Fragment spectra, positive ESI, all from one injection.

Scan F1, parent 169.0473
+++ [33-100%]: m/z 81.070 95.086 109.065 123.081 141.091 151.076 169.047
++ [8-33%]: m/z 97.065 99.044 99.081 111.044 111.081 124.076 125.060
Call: Best ion formula, uncertain: C6H10NaO4+. A better scan would help confirm this. Some main peaks are unassigned, so the spectrum may be mixed. It comes off at 0.8 min.

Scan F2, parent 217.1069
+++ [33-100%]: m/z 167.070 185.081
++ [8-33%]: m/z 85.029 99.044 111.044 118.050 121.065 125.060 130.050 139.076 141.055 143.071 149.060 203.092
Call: Precursor loses CH4O to 185.081. Ion C10H17O5+, likely [M+H]+ of C10H16O5; structure open. Estimated probability 0.84. It comes off at 0.8 min.

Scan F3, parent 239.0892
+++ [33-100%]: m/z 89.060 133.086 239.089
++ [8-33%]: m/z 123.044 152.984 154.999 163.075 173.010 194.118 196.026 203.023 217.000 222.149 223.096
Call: Best ion formula, uncertain: C10H16NaO5+. Another ion of the same compound would help confirm this. Estimated probability 0.62. It comes off at 0.9 min.

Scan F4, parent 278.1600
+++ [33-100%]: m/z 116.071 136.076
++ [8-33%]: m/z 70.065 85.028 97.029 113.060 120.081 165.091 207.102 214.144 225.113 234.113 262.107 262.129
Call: Precursor loses CH2O2 + H2O to 214.144. Ion C12H24NO6+, likely [M+H]+ of C12H23NO6; structure open. Estimated probability 0.77. It comes off at 0.8 min.

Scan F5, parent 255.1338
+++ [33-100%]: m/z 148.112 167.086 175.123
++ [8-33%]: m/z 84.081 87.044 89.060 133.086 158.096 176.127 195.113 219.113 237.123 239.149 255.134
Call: Precursor loses H2O to 237.123, 2 H2O to 219.113, C2H4O2 to 195.113. Peaks explained: 175.123 C11H15N2+, 148.112 C10H14N+. Best ion formula, uncertain: C12H19N2O4+. Estimated probability 0.63. It comes off at 0.8 min.

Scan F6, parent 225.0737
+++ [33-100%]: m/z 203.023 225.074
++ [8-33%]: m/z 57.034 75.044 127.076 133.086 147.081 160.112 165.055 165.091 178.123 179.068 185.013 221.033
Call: Precursor loses CH2O2 to 179.068. By mass alone: 133.086 C6H13O3+, 127.076 C7H11O2+, 75.044 C3H7O2+, 57.034 C3H5O+. Commonly read as 133.086 (polyethylene glycol unit), though other structures fit. It comes off at 0.8 min.

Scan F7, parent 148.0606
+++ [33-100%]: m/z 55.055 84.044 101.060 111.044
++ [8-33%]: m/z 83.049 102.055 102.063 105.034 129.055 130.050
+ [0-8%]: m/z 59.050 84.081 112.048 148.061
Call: Precursor loses H2O to 130.050, CH2O2 to 102.055, CH2O2 + H2O to 84.044. [M+H]+ of C5H9NO4; best candidate, uncertain: glutamic acid, NC(CCC(=O)O)C(=O)O. It comes off at 0.8 min.

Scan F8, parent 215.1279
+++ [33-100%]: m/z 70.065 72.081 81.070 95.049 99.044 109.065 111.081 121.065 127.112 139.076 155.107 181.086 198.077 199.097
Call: Precursor loses C2H4O2 to 155.107. By mass alone: 139.076 C8H11O2+, 111.081 C7H11O+, 109.065 C7H9O+, 99.044 C5H7O2+, 70.065 C4H8N+. Commonly read as 70.065 (proline immonium), though other structures fit. It comes off at 0.8 min.

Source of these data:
Organism or sample type: Homo sapiens
Acquired on: Q Exactive
Study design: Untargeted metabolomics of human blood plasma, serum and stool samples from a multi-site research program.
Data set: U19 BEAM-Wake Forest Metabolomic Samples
Keywords: Serum, Plasma, Fecal
